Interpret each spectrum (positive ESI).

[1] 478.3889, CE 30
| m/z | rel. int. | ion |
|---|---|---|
| 88.112 | 100 | C5H14N+ |
ID: Ion formula C29H52NO4+; adduct and structure open. Likely class: Steroids and steroid derivatives. This scan alone may not settle the call. Confidence 0.91. Retention time: 1328 s.

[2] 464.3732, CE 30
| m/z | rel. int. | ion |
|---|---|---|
| 64.808 | 5 |  |
| 74.096 | 100 | C4H12N+ |
| 88.112 | 14 | C5H14N+ |
| 102.890 | 6 |  |
| 128.632 | 6 |  |
| 177.367 | 6 |  |
ID: Ion formula C28H50NO4+; adduct and structure open. Confidence 0.93. Retention time: 1328 s.

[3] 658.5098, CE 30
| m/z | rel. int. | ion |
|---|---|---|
| 89.059 | 82 | C4H9O2+ |
| 94.104 | 8 |  |
| 121.145 | 8 |  |
| 133.086 | 100 | C6H13O3+ |
| 177.113 | 28 | C8H17O4+ |
| 184.145 | 8 |  |
| 339.660 | 8 |  |
ID: C33H72NO11+; most likely C33H68O11 as [M+NH4]+. No structure assigned. Likely class: Organooxygen compounds. Confidence 0.76. Retention time: 1328 s.
Ranked candidates for C33H68O11 [M+NH4]+: C13-Alcohol-10-ethoxylate, CCCCCCCCCCCCCOCCOCCOCCOCCOCCOCCOCCOCCOCCOCCO: 0.23; CCCCCCCCCCCC(C)OCCOCCOCCOCCOCCOCCOCCOCCOCCOCCO: 0.20; CC(C)CCCCCCCCCCOCCOCCOCCOCCOCCOCCOCCOCCOCCOCCO: 0.05; something else: 0.52

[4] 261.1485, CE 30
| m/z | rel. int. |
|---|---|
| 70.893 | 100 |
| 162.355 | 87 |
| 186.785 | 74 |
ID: Ion formula C16H21O3+; adduct and structure open. Another ion of the same compound would help confirm this. Much of the strong signal is not assigned to this ion. Retention time: 1328 s.

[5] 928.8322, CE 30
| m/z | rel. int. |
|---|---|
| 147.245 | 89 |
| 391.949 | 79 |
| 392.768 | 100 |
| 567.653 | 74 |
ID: Tentative composition C59H110NO6+. Much of the strong signal is not assigned to this ion. Retention time: 1328 s.

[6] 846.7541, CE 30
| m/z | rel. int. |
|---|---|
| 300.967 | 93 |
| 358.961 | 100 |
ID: Tentative composition C53H100NO6+. This scan alone may not settle the call. Much of the strong signal is not assigned to this ion. Retention time: 1328 s.

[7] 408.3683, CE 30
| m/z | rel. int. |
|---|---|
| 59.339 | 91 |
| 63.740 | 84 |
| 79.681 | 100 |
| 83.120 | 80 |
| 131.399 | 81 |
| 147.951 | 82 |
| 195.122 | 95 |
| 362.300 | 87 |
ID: Tentative composition C22H50NO5+. This scan alone may not settle the call. Much of the strong signal is not assigned to this ion. Retention time: 1328 s.

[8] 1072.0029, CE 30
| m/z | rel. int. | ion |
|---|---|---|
| 121.101 | 39 | C9H13+ |
| 225.211 | 37 |  |
| 239.044 | 40 |  |
| 616.538 | 65 |  |
| 617.540 | 62 |  |
| 645.569 | 47 | C41H75NO4+• |
| 710.312 | 41 |  |
| 746.706 | 58 |  |
| 747.719 | 77 | C49H95O4+ |
| 757.700 | 46 | C45H93N2O6+ |
| 758.709 | 97 |  |
| 759.716 | 100 | C45H95N2O6+ |
| 774.740 | 76 |  |
| 775.746 | 46 |  |
ID: Tentative composition C68H131N2O6+. Another ion of the same compound would help confirm this. Confidence 0.89. Retention time: 1329 s.

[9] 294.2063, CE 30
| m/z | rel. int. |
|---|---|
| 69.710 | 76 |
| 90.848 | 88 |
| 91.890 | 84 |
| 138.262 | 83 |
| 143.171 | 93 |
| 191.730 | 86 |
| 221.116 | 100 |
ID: Ion formula C17H28NO3+; adduct and structure open. Much of the strong signal is not assigned to this ion. Retention time: 1329 s.

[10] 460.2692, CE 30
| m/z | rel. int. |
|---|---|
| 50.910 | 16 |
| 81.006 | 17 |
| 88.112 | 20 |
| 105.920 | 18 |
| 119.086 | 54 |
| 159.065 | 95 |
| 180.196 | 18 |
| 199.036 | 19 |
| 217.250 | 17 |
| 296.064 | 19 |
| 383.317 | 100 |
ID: Fragments with one fitting formula: 159.065 C7H11O4+, 119.086 C9H11+, 88.112 C5H14N+. No formula scored well. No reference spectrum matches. The spectrum may be mixed. Retention time: 1329 s.

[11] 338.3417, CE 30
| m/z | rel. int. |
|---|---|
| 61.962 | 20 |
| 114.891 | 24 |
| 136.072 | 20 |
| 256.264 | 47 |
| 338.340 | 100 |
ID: Tentative composition C22H44NO+. Retention time: 1329 s.

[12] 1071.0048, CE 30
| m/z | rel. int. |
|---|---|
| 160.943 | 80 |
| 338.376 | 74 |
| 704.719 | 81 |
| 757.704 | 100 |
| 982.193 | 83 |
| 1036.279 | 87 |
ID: Tentative composition C69H132NO6+. Retention time: 1329 s.

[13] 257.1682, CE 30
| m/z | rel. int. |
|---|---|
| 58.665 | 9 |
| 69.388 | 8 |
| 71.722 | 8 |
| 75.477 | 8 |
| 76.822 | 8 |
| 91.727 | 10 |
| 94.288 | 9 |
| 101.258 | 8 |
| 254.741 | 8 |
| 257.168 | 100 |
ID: Tentative composition C13H25N2OS+. This scan alone may not settle the call. Retention time: 1329 s.

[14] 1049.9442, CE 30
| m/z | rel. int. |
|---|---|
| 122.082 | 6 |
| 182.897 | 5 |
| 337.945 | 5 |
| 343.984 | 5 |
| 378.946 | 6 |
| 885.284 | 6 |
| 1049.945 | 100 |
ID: Ion formula C67H126NaO6+; adduct and structure open. Another ion of the same compound would help confirm this. Retention time: 1330 s.

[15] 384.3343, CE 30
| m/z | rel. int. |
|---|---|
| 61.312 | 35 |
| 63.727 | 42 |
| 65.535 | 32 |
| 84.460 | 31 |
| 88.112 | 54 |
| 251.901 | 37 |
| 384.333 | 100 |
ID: Tentative composition C27H43O+. What was isolated is the M+1 isotope of that ion. The spectrum may be mixed. Retention time: 1330 s.

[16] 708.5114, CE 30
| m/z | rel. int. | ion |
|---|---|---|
| 222.783 | 44 |  |
| 339.652 | 36 |  |
| 495.265 | 82 | C35H36NaO+ |
| 526.581 | 36 |  |
| 551.329 | 100 |  |
| 607.391 | 96 | C43H52NaO+ |
| 663.475 | 44 | C47H62NNa+• |
ID: Tentative composition C49H67NNaO+. This scan alone may not settle the call. Confidence 0.70. Retention time: 1330 s.

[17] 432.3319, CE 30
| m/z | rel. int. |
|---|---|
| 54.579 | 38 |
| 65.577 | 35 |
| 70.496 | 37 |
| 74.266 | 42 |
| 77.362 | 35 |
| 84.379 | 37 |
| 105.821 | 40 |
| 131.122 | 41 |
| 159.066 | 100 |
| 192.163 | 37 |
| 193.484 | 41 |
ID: Ion formula C23H46NO6+; adduct and structure open. This scan alone may not settle the call. Much of the strong signal is not assigned to this ion. Retention time: 1330 s.

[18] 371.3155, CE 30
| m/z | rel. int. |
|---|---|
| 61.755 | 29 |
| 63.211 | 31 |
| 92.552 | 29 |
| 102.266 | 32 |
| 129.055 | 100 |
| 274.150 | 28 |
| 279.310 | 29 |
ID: Tentative composition C22H43O4+. Much of the strong signal is not assigned to this ion. Retention time: 1330 s.

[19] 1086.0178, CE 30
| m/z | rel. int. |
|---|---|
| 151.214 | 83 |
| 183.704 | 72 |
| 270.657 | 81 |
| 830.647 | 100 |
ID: Tentative composition C69H133N2O6+. Another ion of the same compound would help confirm this. Much of the strong signal is not assigned to this ion. Retention time: 1330 s.

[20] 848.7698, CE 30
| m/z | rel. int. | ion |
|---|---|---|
| 97.101 | 46 | C7H13+ |
| 99.205 | 44 |  |
| 140.472 | 44 |  |
| 155.602 | 52 |  |
| 563.504 | 100 | C36H67O4+ |
ID: Tentative composition C53H102NO6+. Confidence 0.70. Retention time: 1331 s.

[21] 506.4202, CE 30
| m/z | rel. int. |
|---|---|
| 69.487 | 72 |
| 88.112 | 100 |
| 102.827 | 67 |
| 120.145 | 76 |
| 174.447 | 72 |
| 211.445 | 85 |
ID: Tentative composition C31H56NO4+. This scan alone may not settle the call. Much of the strong signal is not assigned to this ion. Retention time: 1331 s.

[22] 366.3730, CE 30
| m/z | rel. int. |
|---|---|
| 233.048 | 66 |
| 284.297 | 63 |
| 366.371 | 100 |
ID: Tentative composition C24H48NO+. This scan alone may not settle the call. Retention time: 1331 s.

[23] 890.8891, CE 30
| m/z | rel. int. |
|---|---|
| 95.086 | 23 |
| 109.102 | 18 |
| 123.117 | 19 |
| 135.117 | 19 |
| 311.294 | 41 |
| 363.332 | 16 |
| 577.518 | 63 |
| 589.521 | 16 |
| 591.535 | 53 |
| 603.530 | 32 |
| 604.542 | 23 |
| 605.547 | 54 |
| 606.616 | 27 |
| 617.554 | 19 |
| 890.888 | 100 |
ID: Ion formula C58H116NO4+; adduct and structure open. This scan alone may not settle the call. Much of the strong signal is not assigned to this ion. The spectrum may be mixed. Retention time: 1331 s.

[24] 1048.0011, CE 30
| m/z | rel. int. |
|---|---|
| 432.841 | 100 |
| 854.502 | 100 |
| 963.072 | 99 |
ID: Tentative composition C66H131N2O6+. Another ion of the same compound would help confirm this. Much of the strong signal is not assigned to this ion. Retention time: 1331 s.

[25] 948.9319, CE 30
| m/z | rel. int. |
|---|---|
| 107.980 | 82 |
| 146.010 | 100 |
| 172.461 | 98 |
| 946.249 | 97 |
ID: Tentative composition C61H122NO5+. This scan alone may not settle the call. Much of the strong signal is not assigned to this ion. Retention time: 1332 s.

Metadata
Source: Caenorhabditis elegans
Mass spectrometer: Thermo Orbitrap ID-X Tribrid
Run details: genotype: osm-8(dr170) ptr-23(dr180) double mutant; medium: NGM plates with OP50, 51 mM NaCl; method: positive mode lipidomics, C18; time: day 1 adult; material: whole worms (day 1 adults); chromatography: Reversed phase; Thermo Accucore Vanquish C18+ UHPLC (100 x 2.1mm, 1.5um)
Data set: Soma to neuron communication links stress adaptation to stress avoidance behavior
